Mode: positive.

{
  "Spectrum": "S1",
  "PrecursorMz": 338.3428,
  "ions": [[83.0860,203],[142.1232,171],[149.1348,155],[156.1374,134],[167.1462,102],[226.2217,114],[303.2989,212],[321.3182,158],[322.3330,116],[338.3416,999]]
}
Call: Tentative composition C22H44NO+. RT 551 s.

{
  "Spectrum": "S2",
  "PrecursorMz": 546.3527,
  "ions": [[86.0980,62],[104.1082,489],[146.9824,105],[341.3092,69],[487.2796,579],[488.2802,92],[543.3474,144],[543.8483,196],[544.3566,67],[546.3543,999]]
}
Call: A weak lead: LPC 18:0, C26H54NO7P, [M+Na]+. RT 551 s.

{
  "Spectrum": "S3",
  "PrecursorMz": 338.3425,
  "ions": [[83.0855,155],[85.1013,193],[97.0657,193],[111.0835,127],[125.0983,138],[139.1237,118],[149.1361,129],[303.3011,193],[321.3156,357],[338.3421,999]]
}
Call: Ion formula C22H44NO+; adduct and structure open. RT 552 s.

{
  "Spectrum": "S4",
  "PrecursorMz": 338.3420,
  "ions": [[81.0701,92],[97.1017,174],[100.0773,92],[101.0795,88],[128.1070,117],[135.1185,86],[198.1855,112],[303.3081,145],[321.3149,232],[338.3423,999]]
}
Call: Probably FA 22:1 amide, C22H43NO, as [M+H]+. RT 552 s.

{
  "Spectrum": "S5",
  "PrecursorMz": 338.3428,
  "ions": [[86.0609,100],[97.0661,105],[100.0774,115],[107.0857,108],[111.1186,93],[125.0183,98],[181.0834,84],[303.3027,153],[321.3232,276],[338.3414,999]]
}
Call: Ion formula C22H44NO+; adduct and structure open. This scan alone may not settle the call. RT 554 s.

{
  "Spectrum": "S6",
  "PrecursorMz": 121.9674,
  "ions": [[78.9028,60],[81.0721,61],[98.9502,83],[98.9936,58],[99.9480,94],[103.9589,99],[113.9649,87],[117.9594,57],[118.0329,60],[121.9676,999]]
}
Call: Reads as inorganic or metal-containing ion. RT 554 s.

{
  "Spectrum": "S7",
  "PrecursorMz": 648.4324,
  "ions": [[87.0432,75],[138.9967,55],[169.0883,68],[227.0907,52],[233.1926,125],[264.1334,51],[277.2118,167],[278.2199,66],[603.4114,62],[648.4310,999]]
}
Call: Mass differences fit CH3NO to 603.4114. No confident formula. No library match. RT 556 s.

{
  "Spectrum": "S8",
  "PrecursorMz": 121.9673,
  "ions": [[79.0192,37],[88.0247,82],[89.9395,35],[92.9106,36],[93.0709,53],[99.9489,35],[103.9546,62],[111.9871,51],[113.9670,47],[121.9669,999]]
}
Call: Reads as inorganic or metal-containing ion. RT 557 s.

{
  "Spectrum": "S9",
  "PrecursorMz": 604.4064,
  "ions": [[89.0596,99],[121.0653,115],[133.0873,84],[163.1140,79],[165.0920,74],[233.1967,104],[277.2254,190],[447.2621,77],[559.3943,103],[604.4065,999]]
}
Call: Tentative composition C31H58NO10+. This spectrum alone may not be enough to confirm it. RT 557 s.

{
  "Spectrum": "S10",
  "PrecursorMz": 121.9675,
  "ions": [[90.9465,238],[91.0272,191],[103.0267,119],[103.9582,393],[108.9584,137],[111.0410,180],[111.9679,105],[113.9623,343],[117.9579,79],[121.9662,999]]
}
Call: Reads as inorganic or metal-containing ion. RT 558 s.

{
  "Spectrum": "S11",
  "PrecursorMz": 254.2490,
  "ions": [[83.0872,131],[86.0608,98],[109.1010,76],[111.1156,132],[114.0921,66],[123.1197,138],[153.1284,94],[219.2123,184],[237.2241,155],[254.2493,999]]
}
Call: Ion formula C16H32NO+; adduct and structure open. This scan alone may not settle the call. RT 559 s.

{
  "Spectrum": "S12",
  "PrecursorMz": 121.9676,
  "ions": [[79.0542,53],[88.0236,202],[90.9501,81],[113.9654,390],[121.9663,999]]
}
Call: Reads as inorganic or metal-containing ion. This scan alone may not settle the call. RT 559 s.

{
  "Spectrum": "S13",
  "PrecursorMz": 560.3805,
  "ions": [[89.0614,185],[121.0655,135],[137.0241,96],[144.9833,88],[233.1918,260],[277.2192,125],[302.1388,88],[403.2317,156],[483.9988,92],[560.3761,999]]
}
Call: No confident formula. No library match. RT 560 s.

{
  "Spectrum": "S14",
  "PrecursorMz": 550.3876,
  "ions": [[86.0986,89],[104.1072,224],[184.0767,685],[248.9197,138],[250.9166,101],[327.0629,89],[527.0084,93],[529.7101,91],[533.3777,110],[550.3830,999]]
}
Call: Ion formula C28H57NO7P+; adduct and structure open. RT 561 s.

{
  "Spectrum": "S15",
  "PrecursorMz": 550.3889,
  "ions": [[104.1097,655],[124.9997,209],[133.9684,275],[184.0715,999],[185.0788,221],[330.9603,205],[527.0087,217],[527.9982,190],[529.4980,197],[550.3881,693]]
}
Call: Ion formula C28H57NO7P+; adduct and structure open. This scan alone may not settle the call. Some main peaks are unassigned, so the spectrum may be mixed. RT 562 s.

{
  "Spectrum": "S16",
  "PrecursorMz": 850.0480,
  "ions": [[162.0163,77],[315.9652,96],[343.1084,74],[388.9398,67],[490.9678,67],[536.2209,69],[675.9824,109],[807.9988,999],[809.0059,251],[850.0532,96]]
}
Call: Mass differences fit C3H6 to 807.9988. No confident formula. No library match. RT 564 s.

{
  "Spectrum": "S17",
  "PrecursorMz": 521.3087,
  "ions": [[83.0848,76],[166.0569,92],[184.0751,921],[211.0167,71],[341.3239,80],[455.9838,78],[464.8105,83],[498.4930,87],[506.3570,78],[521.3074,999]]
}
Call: No confident formula. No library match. RT 564 s.

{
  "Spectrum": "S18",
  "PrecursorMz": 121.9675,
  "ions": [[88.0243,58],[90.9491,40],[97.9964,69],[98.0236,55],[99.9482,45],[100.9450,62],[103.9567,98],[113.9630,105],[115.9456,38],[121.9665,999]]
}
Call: Reads as inorganic or metal-containing ion. RT 565 s.

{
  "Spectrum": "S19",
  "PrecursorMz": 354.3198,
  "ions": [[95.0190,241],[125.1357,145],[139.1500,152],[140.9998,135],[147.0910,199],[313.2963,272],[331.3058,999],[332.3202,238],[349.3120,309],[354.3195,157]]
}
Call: No confident formula. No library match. RT 566 s.

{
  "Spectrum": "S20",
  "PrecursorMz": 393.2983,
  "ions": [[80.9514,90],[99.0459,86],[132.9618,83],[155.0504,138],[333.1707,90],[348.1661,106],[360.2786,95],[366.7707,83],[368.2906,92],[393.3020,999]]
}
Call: Tentative composition C24H41O4+. This scan alone may not settle the call. RT 567 s.

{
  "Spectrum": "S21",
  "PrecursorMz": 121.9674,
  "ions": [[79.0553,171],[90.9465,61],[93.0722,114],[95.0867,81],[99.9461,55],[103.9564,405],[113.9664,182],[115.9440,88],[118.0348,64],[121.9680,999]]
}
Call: Reads as inorganic or metal-containing ion. RT 568 s.

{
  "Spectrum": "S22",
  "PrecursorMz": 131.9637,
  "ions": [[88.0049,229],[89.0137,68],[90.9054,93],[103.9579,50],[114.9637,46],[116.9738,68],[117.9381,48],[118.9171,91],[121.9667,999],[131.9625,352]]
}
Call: Reads as inorganic or metal-containing ion. RT 569 s.

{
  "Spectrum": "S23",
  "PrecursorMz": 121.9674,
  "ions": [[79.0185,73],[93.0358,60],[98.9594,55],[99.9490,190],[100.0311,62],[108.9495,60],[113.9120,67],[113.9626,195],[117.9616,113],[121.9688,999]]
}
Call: Reads as inorganic or metal-containing ion. RT 569 s.

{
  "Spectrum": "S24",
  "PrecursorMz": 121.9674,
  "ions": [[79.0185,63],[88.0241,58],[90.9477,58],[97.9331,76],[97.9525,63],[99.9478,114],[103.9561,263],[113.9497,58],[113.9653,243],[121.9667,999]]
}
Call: Reads as inorganic or metal-containing ion. RT 570 s.

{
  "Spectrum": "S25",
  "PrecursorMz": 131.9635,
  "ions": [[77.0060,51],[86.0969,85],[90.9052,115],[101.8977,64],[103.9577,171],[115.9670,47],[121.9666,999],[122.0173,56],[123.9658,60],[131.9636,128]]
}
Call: Reads as inorganic or metal-containing ion. RT 570 s.

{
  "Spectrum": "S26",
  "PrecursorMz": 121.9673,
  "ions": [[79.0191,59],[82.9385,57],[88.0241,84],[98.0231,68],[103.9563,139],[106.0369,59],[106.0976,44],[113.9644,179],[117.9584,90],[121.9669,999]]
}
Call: Reads as inorganic or metal-containing ion. This scan alone may not settle the call. RT 571 s.

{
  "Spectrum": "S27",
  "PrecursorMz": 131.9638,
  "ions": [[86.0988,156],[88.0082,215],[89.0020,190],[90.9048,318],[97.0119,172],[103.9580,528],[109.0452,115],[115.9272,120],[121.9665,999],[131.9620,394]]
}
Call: Reads as inorganic or metal-containing ion. RT 572 s.

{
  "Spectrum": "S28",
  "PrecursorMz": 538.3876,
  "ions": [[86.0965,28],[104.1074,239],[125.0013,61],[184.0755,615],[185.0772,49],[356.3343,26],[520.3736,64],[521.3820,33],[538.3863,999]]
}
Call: A weak lead: LPC 19:0, C27H56NO7P, [M+H]+. RT 574 s.
Annotated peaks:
- 86.0965: C5H12N+
- 104.1074: C5H14NO+
- 184.0755: C12H10NO+
- 520.3736: C27H55NO6P+ (H2O lost)
- 538.3863: precursor

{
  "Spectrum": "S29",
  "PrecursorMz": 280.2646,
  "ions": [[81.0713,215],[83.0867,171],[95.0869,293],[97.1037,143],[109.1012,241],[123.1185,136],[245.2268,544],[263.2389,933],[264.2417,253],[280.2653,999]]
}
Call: Ion formula C18H34NO+; adduct and structure open. This scan alone may not settle the call. RT 577 s.

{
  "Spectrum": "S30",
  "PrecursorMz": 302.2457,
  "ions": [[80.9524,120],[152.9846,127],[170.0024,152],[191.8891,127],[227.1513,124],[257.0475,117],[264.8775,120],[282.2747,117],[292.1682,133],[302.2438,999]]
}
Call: Ion formula C18H33NNaO+; adduct and structure open. Another ion of the same compound would help confirm this. Some main peaks are unassigned, so the spectrum may be mixed. RT 577 s.

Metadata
Organism or sample type: Mus musculus
MS platform: maXis 4G
Preparation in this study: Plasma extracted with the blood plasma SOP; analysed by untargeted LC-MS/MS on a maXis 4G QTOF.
Group: germ-free mouse
Data set: Nobel twin study blood plasma
Tags: blood, serum, twins, NAFLD, Cirrhosis
